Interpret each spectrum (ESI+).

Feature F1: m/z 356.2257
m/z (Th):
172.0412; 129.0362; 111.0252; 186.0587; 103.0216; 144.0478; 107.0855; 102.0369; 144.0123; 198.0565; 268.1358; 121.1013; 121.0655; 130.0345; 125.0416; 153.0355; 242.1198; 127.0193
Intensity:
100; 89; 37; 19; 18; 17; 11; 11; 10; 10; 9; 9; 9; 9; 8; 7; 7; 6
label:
C7H10NO2S+; C6H9OS+; C6H7S+; C8H12NO2S+; C4H7OS+; C6H10NOS+; C8H11+; C4H8NS+; C5H6NO2S+; C9H12NO2S+; C14H22NO2S+ loss of C5H12O; C9H13+; C8H9O+; -; C7H9S+; C8H9OS+; C12H20NO2S+; -
Interpretation: Ion formula probably C19H34NO3S+. (p = 0.58). Observed at 4.3 min.

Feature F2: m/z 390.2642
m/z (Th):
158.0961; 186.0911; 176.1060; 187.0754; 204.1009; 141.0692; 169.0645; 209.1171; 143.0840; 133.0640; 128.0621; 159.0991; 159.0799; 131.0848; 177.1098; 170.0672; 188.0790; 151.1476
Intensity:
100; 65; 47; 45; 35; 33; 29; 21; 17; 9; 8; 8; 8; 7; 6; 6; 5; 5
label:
C11H12N+; C12H12NO+; C11H14NO+; C12H11O2+; C12H14NO2+; C11H9+; C12H9O+; C12H17O3+; -; C9H9O+; -; -; C11H11O+; C10H11+; -; -; -; C11H19+
Interpretation: Ion formula probably C23H36NO4+. (p = 0.63). Observed at 4.3 min.

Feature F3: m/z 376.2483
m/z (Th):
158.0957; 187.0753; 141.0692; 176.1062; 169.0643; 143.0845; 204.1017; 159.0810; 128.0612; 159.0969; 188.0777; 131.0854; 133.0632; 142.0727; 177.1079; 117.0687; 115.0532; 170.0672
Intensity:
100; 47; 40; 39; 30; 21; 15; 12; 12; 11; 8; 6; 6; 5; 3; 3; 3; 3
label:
C11H12N+; C12H11O2+; C11H9+; C11H14NO+; C12H9O+; C11H11+; C12H14NO2+; C11H11O+; C10H8+•; -; -; C10H11+; -; -; -; -; -; -
Interpretation: Ion formula probably C22H34NO4+. (p = 0.82). Observed at 4.3 min.

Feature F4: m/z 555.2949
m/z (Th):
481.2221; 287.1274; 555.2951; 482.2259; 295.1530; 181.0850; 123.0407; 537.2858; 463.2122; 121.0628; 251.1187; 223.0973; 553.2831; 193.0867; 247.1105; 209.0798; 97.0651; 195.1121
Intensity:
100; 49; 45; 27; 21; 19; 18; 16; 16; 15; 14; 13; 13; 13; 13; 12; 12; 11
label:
C28H33O7+ loss of C4H10O; C17H19O4+; C32H43O8+ precursor; -; C16H23O5+; C10H13O3+; -; C32H41O7+ loss of H2O; -; -; -; C12H15O4+; -; C11H13O3+; C18H15O+; C11H13O4+; C6H9O+; -
Interpretation: Ion formula probably C32H43O8+. (p = 0.81). Observed at 4.3 min.

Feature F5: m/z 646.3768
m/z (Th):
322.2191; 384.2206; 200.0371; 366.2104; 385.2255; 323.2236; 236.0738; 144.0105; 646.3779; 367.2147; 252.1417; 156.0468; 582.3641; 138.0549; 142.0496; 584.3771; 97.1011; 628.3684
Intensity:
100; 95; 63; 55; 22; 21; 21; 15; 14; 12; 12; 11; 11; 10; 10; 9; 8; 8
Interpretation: Tentative formulas, best first: C36H56NO7S+ 0.60. The first would be C36H55NO7S as [M+H]+. Under C36H56NO7S+: peaks explained: 628.3684 C36H54NO6S+, 584.3771 C35H54NO4S+, 582.3641 C35H52NO4S+, 384.2206 C20H34NO4S+, 366.2104 C20H32NO3S+, 322.2191 C19H32NOS+, 236.0738 C12H14NO2S+, 200.0371 C8H10NO3S+, 156.0468 C7H10NOS+, 144.0105 C5H6NO2S+, 142.0496 C6H8NO3+, 138.0549 C7H8NO2+, 97.1011 C7H13+. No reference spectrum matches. Observed at 4.3 min.

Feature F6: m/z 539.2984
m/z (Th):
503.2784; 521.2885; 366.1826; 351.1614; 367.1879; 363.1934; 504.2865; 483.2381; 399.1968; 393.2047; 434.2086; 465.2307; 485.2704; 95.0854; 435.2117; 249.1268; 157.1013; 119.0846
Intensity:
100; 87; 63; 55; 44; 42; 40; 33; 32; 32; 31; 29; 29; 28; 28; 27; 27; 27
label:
C32H39O5+ loss of 2 H2O; C32H41O6+ loss of H2O; C23H26O4+•; -; C23H27O4+; C24H27O3+; C32H40O5+•; C28H35O7+ loss of C4H8; -; C25H29O4+; C27H30O5+•; -; C32H37O4+ loss of 3 H2O; C7H11+; -; C18H17O+; C12H13+; C9H11+
Interpretation: Ion formula probably C32H43O7+. (p = 0.64). Observed at 4.3 min.

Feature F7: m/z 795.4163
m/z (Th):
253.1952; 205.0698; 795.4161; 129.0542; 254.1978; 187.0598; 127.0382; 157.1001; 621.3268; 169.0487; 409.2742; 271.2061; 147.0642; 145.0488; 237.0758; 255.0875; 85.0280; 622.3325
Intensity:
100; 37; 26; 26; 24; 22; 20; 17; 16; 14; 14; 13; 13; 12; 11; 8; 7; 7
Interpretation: Low-mass fragments fit 85.0280 C4H5O2+. No formula scored well. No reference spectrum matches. Observed at 4.3 min.

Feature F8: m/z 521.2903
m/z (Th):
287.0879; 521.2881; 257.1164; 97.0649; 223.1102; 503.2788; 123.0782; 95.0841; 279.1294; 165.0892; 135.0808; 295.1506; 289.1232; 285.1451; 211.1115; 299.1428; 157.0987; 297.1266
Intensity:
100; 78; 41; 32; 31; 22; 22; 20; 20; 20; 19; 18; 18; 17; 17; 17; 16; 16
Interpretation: Losses from the precursor: H2O to 503.2788. Low-mass fragments fit 135.0808 C9H11O+. No formula scored well. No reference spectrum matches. Observed at 4.4 min.

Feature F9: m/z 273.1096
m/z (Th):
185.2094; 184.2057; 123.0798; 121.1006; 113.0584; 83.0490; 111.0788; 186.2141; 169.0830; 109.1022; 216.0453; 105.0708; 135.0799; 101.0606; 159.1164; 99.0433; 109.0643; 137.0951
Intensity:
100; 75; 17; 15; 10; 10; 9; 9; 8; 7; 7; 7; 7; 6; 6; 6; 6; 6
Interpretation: The ion is C14H18NaO4+. This ion alone may not settle the call. Much of the strong signal is not assigned to this ion. Observed at 4.4 min.

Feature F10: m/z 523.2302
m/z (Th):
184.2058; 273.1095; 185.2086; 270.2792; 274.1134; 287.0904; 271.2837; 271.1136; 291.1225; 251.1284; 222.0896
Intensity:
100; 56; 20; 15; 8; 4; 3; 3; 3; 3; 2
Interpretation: The ion is C28H36NaO8+. This ion alone may not settle the call. Much of the strong signal is not assigned to this ion. Observed at 4.4 min.

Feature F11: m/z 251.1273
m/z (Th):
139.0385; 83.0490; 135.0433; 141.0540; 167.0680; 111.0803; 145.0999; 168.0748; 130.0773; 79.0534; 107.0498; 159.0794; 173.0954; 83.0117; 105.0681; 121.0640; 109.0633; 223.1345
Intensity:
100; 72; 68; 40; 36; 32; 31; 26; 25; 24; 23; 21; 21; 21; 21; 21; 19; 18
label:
C7H7O3+; C5H7O+; C8H7O2+; C7H9O3+; -; C7H11O+; C11H13+; -; C10H10+•; C6H7+; C7H7O+; C11H11O+ loss of C3H8O3; C12H13O+ loss of C2H6O3; C4H3O2+; -; C8H9O+; -; -
Interpretation: Ion C14H19O4+, likely [M+H]+ of C14H18O4; structure open. (p = 0.80). Observed at 4.5 min.
Ranked candidates: CC=C(C)C1OC1(C)c1cc(OC)c(C)c(=O)o1 as [M+H]+ (in silico) (8%); COc1cc(C(C)(O)C=C(C)C(C)O)oc(=O)c1C as [M+H-H2O]+ (4%); none of these (88%)

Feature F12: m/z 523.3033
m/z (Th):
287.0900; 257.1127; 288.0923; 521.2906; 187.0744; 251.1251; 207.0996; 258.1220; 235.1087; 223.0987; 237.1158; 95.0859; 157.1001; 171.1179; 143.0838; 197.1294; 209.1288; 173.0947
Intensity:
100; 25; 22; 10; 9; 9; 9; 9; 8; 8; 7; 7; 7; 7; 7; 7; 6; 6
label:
-; C14H18NaO3+; -; -; C12H11O2+; C12H20NaO4+; -; -; C15H16NaO+; -; -; C7H11+; C12H13+; -; -; -; -; C12H13O+
Interpretation: Ion formula probably C30H44NaO6+. (p = 0.60). Observed at 4.6 min.

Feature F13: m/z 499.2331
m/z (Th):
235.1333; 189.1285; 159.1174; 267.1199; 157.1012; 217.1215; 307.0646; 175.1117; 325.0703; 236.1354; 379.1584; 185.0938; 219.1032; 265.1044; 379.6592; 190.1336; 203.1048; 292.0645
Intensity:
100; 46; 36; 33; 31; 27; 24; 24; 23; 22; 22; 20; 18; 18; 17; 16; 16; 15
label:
C14H19O3+; -; C12H15+; -; C12H13+; C14H17O2+; -; C12H15O+; C18H13O6+; -; -; -; -; C14H17O5+; -; -; C13H15O2+; -
Interpretation: Ion formula probably C28H35O8+. (p = 0.60). Observed at 4.6 min.

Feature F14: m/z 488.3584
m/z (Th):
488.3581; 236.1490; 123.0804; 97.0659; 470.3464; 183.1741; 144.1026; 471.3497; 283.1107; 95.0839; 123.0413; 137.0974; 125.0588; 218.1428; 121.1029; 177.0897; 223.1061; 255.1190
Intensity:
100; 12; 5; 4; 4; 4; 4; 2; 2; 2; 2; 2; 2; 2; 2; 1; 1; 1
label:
C26H50NO7+ precursor; C10H22NO5+; -; -; C26H48NO6+ loss of H2O; C12H23O+; C7H14NO2+; -; -; -; -; -; C7H9O2+; -; -; C11H13O2+; -; -
Interpretation: Ion formula probably C26H50NO7+. (p = 0.61). Observed at 4.7 min.

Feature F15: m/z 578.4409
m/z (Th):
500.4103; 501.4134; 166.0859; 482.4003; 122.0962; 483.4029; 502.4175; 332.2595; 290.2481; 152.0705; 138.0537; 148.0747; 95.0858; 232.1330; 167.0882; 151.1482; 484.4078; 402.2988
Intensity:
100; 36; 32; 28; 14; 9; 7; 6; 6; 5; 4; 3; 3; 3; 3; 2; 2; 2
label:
C32H54NO3+ loss of C2H6O3; -; C9H12NO2+; C32H52NO2+ loss of C2H8O4; C8H12N+; -; -; C21H34NO2+; C19H32NO+; C8H10NO2+; -; -; -; -; -; -; -; -
Interpretation: Ion formula probably C34H60NO6+. (p = 0.51). Observed at 4.8 min.

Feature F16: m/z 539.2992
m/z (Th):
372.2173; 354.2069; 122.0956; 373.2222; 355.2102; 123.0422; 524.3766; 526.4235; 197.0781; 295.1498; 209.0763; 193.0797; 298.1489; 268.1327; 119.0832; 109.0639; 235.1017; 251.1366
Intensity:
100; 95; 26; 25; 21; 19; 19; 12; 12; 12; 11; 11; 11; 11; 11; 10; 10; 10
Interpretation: Ion formula probably C32H43O7+. This scan alone may not settle the call. Observed at 4.8 min.

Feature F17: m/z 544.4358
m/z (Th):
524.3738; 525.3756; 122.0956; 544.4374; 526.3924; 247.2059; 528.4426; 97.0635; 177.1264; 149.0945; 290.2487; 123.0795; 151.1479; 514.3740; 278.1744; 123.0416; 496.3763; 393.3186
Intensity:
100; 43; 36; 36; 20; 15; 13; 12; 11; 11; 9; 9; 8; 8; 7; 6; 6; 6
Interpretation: Ion formula probably C34H58NO4+. This scan alone may not settle the call. Much of the strong signal is not assigned to this ion. Observed at 4.9 min.

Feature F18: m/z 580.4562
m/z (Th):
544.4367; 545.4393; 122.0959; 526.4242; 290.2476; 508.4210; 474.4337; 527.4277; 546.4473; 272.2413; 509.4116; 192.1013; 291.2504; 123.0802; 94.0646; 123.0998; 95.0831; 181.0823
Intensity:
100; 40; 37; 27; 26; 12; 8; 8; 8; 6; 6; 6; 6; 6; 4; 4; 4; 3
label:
C34H58NO4+ loss of 2 H2O; -; C8H12N+; C34H56NO3+ loss of 3 H2O; C19H32NO+; -; -; -; -; -; -; C11H14NO2+; -; -; C6H8N+; -; -; -
Interpretation: Ion C34H62NO6+, likely [M+H]+ of C34H61NO6; structure open. (p = 0.75). Observed at 4.9 min.

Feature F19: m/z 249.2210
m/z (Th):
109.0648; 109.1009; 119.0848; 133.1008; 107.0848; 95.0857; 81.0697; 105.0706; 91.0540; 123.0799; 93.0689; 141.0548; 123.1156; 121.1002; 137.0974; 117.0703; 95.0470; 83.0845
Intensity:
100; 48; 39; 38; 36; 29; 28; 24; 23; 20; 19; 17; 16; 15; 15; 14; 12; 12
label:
C7H9O+; C8H13+; C9H11+; C10H13+; C8H11+; C7H11+; C6H9+; C8H9+; C7H7+; -; C7H9+; -; C9H15+; C9H13+; -; C9H9+; -; C6H11+
Interpretation: Ion formula probably C17H29O+. (p = 0.79). Observed at 4.9 min.

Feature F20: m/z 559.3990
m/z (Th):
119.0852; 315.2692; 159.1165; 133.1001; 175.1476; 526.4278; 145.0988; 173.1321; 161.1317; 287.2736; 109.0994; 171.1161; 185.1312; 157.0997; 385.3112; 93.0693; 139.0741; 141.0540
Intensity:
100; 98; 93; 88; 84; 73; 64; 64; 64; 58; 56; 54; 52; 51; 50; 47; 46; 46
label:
C9H11+; C22H35O+; C12H15+; C10H13+; C13H19+; -; -; C13H17+; C12H17+; C21H35+; -; C13H15+; C14H17+; C12H13+; C26H41O2+; C7H9+; C8H11O2+; C7H9O3+
Interpretation: Ion formula probably C34H55O6+. (p = 0.79). Observed at 4.9 min.

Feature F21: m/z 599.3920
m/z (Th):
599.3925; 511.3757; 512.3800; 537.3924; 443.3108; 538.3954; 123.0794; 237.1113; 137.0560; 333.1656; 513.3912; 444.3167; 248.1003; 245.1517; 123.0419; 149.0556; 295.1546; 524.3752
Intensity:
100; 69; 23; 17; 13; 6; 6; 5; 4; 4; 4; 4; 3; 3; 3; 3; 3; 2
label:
C34H56NaO7+ precursor; -; -; C33H54NaO4+ loss of CH2O3; C26H44NaO4+; -; -; C13H17O4+; -; C17H26NaO5+; C31H54NaO4+ loss of C3H2O3; -; -; -; -; -; -; -
Interpretation: Ion formula probably C34H56NaO7+. (p = 0.51). Observed at 4.9 min.

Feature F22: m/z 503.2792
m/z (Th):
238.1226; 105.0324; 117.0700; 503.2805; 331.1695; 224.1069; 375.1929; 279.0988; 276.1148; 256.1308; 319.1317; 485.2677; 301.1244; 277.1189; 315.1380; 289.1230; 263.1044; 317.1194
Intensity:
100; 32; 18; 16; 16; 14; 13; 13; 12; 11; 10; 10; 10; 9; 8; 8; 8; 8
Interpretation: Low-mass fragments fit 117.0700 C9H9+. No formula scored well. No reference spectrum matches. Observed at 5.0 min.

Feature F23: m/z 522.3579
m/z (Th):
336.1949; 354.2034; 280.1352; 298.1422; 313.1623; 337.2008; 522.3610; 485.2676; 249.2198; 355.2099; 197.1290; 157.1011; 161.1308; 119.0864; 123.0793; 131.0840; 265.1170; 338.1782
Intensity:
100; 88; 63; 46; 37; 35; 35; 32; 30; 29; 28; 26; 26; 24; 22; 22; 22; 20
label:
C15H31NO5P+; C15H33NO6P+; -; C11H25NO6P+; -; -; -; -; C17H29O+; -; C8H22O3P+; C12H13+; -; C9H11+; -; C10H11+; -; -
Interpretation: Ion formula probably C26H53NO7P+. This scan alone may not settle the call. (p = 0.77). Observed at 5.0 min.

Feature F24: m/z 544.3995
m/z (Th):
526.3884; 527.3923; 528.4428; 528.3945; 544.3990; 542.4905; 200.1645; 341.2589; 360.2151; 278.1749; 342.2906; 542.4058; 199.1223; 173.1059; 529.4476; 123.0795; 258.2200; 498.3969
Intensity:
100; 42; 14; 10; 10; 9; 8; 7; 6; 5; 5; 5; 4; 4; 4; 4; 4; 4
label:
C33H52NO4+ loss of H2O; -; -; -; C33H54NO5+ precursor; -; C11H22NO2+; -; C21H30NO4+; C16H24NO3+; -; -; -; -; -; -; -; -
Interpretation: Ion formula probably C33H54NO5+. (p = 0.81). Observed at 5.0 min.

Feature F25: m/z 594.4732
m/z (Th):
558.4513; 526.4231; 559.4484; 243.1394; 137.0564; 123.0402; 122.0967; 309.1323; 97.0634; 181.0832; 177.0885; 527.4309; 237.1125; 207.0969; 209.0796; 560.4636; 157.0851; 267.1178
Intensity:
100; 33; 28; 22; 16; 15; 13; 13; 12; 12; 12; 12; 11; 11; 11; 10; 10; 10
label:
C35H60NO4+ loss of 2 H2O; C34H56NO3+ loss of CH8O3; -; -; -; -; C8H12N+; C16H21O6+; C6H9O+; -; -; C31H59O6+ loss of C4H5N; C13H17O4+; -; C11H13O4+; -; C8H13O3+; -
Interpretation: Ion formula probably C35H64NO6+. (p = 0.82). Observed at 5.1 min.

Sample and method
Organism: Westerdykella centenaria
Mass spectrometer: impact HD
Preparation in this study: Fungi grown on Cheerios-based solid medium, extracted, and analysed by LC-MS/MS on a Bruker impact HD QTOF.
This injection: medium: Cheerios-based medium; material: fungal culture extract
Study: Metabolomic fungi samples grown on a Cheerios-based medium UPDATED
